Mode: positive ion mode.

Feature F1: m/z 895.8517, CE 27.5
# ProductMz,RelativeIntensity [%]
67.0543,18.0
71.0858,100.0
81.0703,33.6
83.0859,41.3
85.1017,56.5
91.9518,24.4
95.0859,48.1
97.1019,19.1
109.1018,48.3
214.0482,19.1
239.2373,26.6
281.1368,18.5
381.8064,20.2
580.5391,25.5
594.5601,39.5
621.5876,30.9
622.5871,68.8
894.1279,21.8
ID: Ion formula probably C56H112NO6+. The spectrum may be mixed. Observed at 21.9 min.

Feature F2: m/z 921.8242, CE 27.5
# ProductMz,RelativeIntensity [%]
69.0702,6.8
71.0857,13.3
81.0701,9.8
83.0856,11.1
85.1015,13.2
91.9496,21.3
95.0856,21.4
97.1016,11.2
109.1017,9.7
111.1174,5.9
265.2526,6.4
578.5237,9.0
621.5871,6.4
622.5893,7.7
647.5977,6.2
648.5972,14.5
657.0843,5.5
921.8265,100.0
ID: Ion formula probably C59H110NaO5+. The spectrum may be mixed. Observed at 21.9 min.
Peak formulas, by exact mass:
- m/z 69.0702 C5H9+
- m/z 71.0857 C5H11+
- m/z 81.0701 C6H9+
- m/z 83.0856 C6H11+
- m/z 85.1015 C6H13+
- m/z 95.0856 C7H11+
- m/z 97.1016 C7H13+
- m/z 109.1017 C8H13+
- m/z 111.1174 C8H15+
- m/z 621.5871 C40H77O4+
- m/z 921.8265 C59H110NaO5+ precursor

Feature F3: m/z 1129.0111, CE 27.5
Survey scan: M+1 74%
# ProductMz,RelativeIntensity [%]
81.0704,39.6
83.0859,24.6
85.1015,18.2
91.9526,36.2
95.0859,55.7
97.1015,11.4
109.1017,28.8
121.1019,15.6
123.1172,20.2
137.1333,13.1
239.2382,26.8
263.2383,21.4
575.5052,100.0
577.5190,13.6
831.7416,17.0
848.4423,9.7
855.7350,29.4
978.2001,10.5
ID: By mass alone: 137.1333 C10H17+, 123.1172 C9H15+, 121.1019 C9H13+, 109.1017 C8H13+, 97.1015 C7H13+, 95.0859 C7H11+, 85.1015 C6H13+, 83.0859 C6H11+, 81.0704 C6H9+. Observed at 21.8 min.

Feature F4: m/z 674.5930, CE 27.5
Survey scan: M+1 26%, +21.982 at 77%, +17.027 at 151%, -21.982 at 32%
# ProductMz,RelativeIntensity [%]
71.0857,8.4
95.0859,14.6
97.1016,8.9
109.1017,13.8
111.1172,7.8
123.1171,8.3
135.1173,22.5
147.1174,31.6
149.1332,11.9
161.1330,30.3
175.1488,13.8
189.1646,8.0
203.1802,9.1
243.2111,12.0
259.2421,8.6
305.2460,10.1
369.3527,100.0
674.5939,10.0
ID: Probably CE 18:1, C45H78O2, as [M+Na]+. What was isolated is the M+1 isotope of that ion. Observed at 21.8 min.

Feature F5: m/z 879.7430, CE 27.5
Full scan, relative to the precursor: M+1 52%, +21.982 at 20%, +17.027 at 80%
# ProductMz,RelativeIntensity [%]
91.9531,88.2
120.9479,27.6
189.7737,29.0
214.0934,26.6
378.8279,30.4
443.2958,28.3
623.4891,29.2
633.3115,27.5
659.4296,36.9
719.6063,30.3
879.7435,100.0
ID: The ion is C55H100NaO6+. Another ion of the same compound would help confirm this. Some main peaks are unassigned, so the spectrum may be mixed. Observed at 22.3 min.

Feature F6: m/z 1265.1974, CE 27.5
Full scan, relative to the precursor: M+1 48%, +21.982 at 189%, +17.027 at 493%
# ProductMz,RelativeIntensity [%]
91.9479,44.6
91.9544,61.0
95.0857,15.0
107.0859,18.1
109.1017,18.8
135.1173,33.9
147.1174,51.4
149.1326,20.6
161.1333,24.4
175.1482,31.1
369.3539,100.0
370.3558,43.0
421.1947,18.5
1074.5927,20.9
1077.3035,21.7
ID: By mass alone: 161.1333 C12H17+, 147.1174 C11H15+, 135.1173 C10H15+, 109.1017 C8H13+, 107.0859 C8H11+, 95.0857 C7H11+. Observed at 22.1 min.

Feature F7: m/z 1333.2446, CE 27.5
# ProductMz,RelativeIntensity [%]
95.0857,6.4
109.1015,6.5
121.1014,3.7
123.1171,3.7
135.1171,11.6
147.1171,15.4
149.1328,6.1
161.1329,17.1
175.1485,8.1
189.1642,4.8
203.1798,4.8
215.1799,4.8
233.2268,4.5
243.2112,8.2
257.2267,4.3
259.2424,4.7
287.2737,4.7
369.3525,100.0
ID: By mass alone: 161.1329 C12H17+, 149.1328 C11H17+, 147.1171 C11H15+, 135.1171 C10H15+, 109.1015 C8H13+, 95.0857 C7H11+. The spectrum may be mixed. Observed at 21.8 min.

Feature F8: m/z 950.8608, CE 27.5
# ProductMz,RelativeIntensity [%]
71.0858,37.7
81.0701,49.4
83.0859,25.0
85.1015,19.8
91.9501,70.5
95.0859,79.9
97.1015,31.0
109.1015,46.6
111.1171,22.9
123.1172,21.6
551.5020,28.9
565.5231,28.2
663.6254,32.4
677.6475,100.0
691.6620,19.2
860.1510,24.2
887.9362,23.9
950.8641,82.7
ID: By mass alone: 123.1172 C9H15+, 111.1171 C8H15+, 109.1015 C8H13+, 97.1015 C7H13+, 95.0859 C7H11+, 85.1015 C6H13+, 83.0859 C6H11+, 81.0701 C6H9+, 71.0858 C5H11+. The spectrum may be mixed. Observed at 22.3 min.

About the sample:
Organism or sample type: Mus musculus
Mass spectrometer: Thermo Q Exactive Orbitrap
Material: blood plasma
Treatment: vehicle
Medium: control diet
Sample metadata: sample source: Plasma; diet: ctrl; chromatography: Reversed phase; Thermo Acclaim C30 (150 x 2.1mm,3um)
Title: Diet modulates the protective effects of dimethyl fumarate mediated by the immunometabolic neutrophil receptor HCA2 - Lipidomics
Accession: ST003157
